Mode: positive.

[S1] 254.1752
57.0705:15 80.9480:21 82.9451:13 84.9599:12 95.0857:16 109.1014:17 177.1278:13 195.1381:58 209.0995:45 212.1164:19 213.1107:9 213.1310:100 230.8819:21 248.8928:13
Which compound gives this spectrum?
Composition C14H24NO3+; not identified further. This scan alone may not settle the call. Some main peaks are unassigned, so the spectrum may be mixed. Retention time: 3.0 min.

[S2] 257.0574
69.0454:42 80.9484:51 81.0703:12[C6H9+] 82.9453:12 95.0858:15[C7H11+] 131.0495:13[C9H7O+] 131.0859:56[C10H11+] 144.0575:20[C10H8O+•] 159.0805:100[C11H11O+] 213.1316:32 214.1229:16 228.1393:17 239.0700:13 239.1457:17
Which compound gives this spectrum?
Ion formula probably C11H14O5P+. (p = 0.66). Retention time: 2.9 min.

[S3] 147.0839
55.0548:31[C4H7+] 62.9904:12[CH3OS+] 69.0702:9[C5H9+] 77.0059:37[C2H5OS+] 85.1014:4[C6H13+] 87.0265:5[C4H7S+] 88.9528:5 91.0213:7[C3H7OS+] 95.0857:8[C7H11+] 97.1013:31[C7H13+] 102.9893:4 123.9645:6 124.0151:12 147.0840:100[C7H15OS+ (precursor)]
Best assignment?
C7H15OS+; most likely C7H14OS as [M+H]+. No structure assigned. (p = 0.84). Retention time: 2.8 min.

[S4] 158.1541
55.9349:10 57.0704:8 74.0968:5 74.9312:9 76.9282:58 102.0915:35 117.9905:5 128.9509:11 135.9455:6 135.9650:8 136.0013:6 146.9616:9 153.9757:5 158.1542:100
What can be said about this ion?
Ion formula probably C9H20NO+. Retention time: 2.8 min.

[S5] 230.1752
69.0702:7[C5H9+] 77.0058:8 83.0857:14[C6H11+] 109.1012:6[C8H13+] 119.0857:8[C9H11+] 121.1013:25[C9H13+] 135.1170:6[C10H15+] 137.0962:34[C9H13O+] 149.1328:20[C11H17+] 177.1277:35[C12H17O+] 189.1309:100 190.1347:6 195.1382:98[C12H19O2+] 213.1489:10[C12H21O3+]
Identity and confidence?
C12H24NO3+; most likely C12H20O3 as [M+NH4]+. No structure assigned. (p = 0.99). Retention time: 2.8 min.

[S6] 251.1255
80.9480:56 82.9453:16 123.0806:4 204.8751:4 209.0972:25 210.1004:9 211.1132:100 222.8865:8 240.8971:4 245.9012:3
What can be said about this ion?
Ion formula probably C12H20NaO4+. This scan alone may not settle the call. Some main peaks are unassigned, so the spectrum may be mixed. Retention time: 2.8 min.

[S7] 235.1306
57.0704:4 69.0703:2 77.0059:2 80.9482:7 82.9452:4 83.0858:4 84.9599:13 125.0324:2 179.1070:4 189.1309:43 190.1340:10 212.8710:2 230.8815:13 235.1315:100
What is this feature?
Composition C12H20NaO3+; not identified further. Another ion of the same compound would help confirm this. Retention time: 2.9 min.

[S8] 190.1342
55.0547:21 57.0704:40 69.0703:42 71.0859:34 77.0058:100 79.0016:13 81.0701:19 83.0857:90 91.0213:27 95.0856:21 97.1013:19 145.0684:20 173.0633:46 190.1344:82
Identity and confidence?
C10H21OS+; most likely C10H20OS as [M+H]+. No structure assigned. What was isolated is the M+1 isotope of that ion. (p = 0.84). Retention time: 2.8 min.

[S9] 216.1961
55.0548:21[C4H7+] 57.0704:18[C4H9+] 69.0702:33[C5H9+] 81.0701:33[C6H9+] 83.0857:61[C6H11+] 95.0856:22[C7H11+] 97.1013:42[C7H13+] 107.0856:30[C8H11+] 111.0807:19[C7H11O+] 121.1013:26[C9H13+] 163.1484:100[C12H19+] 175.1154:95 181.1589:44[C12H21O+] 198.1854:23[C12H24NO+]
Best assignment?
C12H26NO2+; most likely C12H25NO2 as [M+H]+. No structure assigned. (p = 0.86). Retention time: 2.8 min.
Candidates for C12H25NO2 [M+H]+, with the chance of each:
  12-hydroxydodecanamide, NC(=O)CCCCCCCCCCCO 0.16
  12-Aminododecanoic acid, NCCCCCCCCCCCC(=O)O 0.04
  other 0.80

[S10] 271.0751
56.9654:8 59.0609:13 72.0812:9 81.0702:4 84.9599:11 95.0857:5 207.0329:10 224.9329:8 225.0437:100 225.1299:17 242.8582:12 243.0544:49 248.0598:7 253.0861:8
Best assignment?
Reads as siloxane background ion. (p = 0.95). Retention time: 3.0 min.

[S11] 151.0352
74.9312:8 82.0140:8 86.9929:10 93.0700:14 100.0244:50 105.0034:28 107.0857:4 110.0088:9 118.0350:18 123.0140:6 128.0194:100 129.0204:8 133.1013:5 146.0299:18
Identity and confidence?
Probably not a sample metabolite as such: magnesium adduct ion, MgC5H7N2O2+. (p = 0.79). Retention time: 2.7 min.

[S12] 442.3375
57.0340:9[C3H5O+] 59.0496:100[C3H7O+] 89.0599:3 115.0754:6[C6H11O2+] 117.0911:39[C6H13O2+] 175.1331:16[C9H19O3+] 233.1753:6[C12H25O4+] 425.3111:4[C21H45O8+]
Annotation?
Likely PPG (7), CC(O)COC(C)COC(C)COC(C)COC(C)COC(C)COC(C)CO (C21H44O8, [M+NH4]+). Class: Organooxygen compounds. (p = 0.86). Retention time: 3.0 min.
Candidates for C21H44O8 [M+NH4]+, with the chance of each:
  PPG (7), CC(O)COC(C)COC(C)COC(C)COC(C)COC(C)COC(C)CO 0.86
  CC(O)COCC(C)OCC(C)OCC(C)OCC(C)OCC(C)OCC(C)O 0.03
  other 0.11

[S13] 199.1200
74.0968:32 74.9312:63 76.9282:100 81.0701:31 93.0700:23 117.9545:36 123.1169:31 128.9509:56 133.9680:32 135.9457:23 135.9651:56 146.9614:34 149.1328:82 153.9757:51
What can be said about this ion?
Fragments with one fitting formula: 123.1169 C9H15+, 93.0700 C7H9+, 81.0701 C6H9+, 74.0968 C4H12N+. Retention time: 2.9 min.

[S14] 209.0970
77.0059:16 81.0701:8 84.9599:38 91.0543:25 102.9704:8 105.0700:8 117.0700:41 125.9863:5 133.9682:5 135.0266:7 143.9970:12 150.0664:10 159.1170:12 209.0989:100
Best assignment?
Composition C10H18NaOS+; not identified further. Another ion of the same compound would help confirm this. Retention time: 2.7 min.

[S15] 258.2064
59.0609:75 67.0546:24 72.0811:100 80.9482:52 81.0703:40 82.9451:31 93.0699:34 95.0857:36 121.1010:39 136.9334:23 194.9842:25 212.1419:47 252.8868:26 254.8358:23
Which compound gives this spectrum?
Ion formula probably C14H28NO3+. Retention time: 2.8 min.

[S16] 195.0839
58.0656:9 89.0599:3 135.0442:24 135.1171:2[C10H15+] 136.0477:5 137.0421:2[C8H9S+] 144.0936:12[C11H12+•] 145.1016:6[C11H13+] 149.0422:27[C9H9S+] 151.0580:3[C9H11S+] 162.0500:35[C10H10S+•] 177.0735:29[C11H13S+] 178.0814:9[C11H14S+•] 195.0841:100[C11H15OS+ (precursor)]
What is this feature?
Ion formula probably C11H15OS+. (p = 0.81). Retention time: 2.8 min.

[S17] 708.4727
59.0496:7[C3H7O+] 79.1030:4 80.9481:6 87.0442:22[C4H7O2+] 89.0599:100[C4H9O2+] 133.0861:58[C6H13O3+] 177.1125:17[C8H17O4+] 220.1404:4 221.1415:5 457.5390:4 491.7238:4 671.0160:5
Identity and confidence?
C32H70NO15+; most likely C32H66O15 as [M+NH4]+. No structure assigned. Class: Organooxygen compounds. (p = 0.83). Retention time: 2.7 min.

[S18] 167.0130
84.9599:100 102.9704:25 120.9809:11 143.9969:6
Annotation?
Reads as inorganic or metal-containing ion. (p = 0.80). Retention time: 2.8 min.

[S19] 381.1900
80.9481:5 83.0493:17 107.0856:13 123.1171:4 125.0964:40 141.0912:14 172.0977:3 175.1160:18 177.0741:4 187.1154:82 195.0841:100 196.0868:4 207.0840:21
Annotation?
Composition C20H29O7+; not identified further. This scan alone may not settle the call. Some main peaks are unassigned, so the spectrum may be mixed. Retention time: 2.7 min.

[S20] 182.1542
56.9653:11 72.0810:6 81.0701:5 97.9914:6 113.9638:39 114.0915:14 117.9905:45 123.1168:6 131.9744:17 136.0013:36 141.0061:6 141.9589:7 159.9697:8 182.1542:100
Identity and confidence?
Ion formula probably C11H20NO+. Some main peaks are unassigned, so the spectrum may be mixed. Retention time: 3.0 min.

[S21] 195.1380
58.0656:20 85.0650:12[C5H9O+] 93.0699:12[C7H9+] 107.0855:13[C8H11+] 109.1014:12[C8H13+] 111.0806:12[C7H11O+] 119.0857:19[C9H11+] 121.1013:77[C9H13+] 135.0442:56 135.1171:13[C10H15+] 137.0963:100[C9H13O+] 149.1327:26[C11H17+] 177.1276:28[C12H17O+] 195.1382:39[C12H19O2+ (precursor)]
Which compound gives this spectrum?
Composition C12H19O2+; not identified further. This scan alone may not settle the call. (p = 0.98). Retention time: 2.8 min.

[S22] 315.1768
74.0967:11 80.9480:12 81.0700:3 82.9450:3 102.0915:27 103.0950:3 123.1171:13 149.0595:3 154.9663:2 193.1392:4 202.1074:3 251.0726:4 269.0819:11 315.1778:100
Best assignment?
Fragments with one fitting formula: 123.1171 C9H15+, 81.0700 C6H9+, 74.0967 C4H12N+. Retention time: 2.7 min.

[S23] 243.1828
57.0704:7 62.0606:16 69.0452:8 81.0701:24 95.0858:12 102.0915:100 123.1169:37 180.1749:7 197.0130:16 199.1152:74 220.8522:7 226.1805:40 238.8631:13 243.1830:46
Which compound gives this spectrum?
Fragments with one fitting formula: 123.1169 C9H15+, 95.0858 C7H11+, 81.0701 C6H9+, 69.0452 C3H5N2+, 62.0606 C2H8NO+, 57.0704 C4H9+. Retention time: 2.7 min.

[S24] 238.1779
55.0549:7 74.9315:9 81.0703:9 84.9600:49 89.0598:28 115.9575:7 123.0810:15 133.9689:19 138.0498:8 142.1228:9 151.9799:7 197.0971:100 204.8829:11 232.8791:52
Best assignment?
Composition C12H25NNaO2+; not identified further. Another ion of the same compound would help confirm this. Retention time: 2.9 min.

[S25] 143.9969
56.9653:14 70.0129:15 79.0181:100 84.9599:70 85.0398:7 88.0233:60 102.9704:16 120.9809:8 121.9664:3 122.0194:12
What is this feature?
Fragments with one fitting formula: 79.0181 C5H3O+. Retention time: 2.9 min.

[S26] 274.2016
69.0704:30[C5H9+] 74.0968:100[C4H12N+] 80.9482:34 83.0858:31[C6H11+] 90.0915:65[C4H12NO+] 95.0857:27[C7H11+] 97.1010:21[C7H13+] 109.1011:22[C8H13+] 175.1483:71[C13H19+] 193.1593:27[C13H21O+] 228.1952:24[C13H26NO2+] 232.1691:23 233.0973:90 259.1939:63
What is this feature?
Ion formula probably C14H28NO4+. (p = 0.81). Retention time: 2.8 min.

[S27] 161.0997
55.0547:6[C4H7+] 57.0704:6[C4H9+] 62.9904:9[CH3OS+] 69.0703:60[C5H9+] 77.0059:32[C2H5OS+] 78.9241:5 84.9599:7 91.0214:9[C3H7OS+] 100.0244:5 101.0420:5[C5H9S+] 109.1014:4[C8H13+] 111.1170:11[C8H15+] 119.9878:4 161.0997:100[C8H17OS+ (precursor)]
What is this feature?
C8H17OS+; most likely C8H16OS as [M+H]+. No structure assigned. (p = 0.85). Retention time: 2.7 min.
Candidates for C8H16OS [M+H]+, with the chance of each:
  1-sulfinyloctane, CCCCCCCC=S=O 0.22
  3-butyl-1-oxido-2,3,4,5-tetrahydrothiophen-1-ium, CCCCC1CC[S+]([O-])C1 0.04
  2,4,6-trimethylthiane 1-oxide, CC1CC(C)S(=O)C(C)C1 0.04
  other 0.70

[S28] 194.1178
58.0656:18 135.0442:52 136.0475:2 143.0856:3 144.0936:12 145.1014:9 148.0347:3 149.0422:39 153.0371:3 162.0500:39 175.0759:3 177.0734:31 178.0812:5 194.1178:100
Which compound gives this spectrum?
[M]+ of C11H16NO2; a weak lead is (4-carboxyphenyl)methyl-trimethylazanium, C[N+](C)(C)Cc1ccc(C(=O)O)cc1 or something close to it. Retention time: 2.7 min.

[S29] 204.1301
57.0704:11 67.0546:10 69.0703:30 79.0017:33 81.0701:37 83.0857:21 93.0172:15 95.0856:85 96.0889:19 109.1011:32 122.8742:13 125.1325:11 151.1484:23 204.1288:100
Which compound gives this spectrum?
Fragments with one fitting formula: 125.1325 C9H17+. Retention time: 3.0 min.

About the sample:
Source given for the study: environmental samples
MS platform: Q Exactive
Preparation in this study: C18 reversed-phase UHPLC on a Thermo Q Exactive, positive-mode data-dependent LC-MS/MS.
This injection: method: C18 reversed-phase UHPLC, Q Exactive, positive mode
Project: EMP 500 Metabolomics
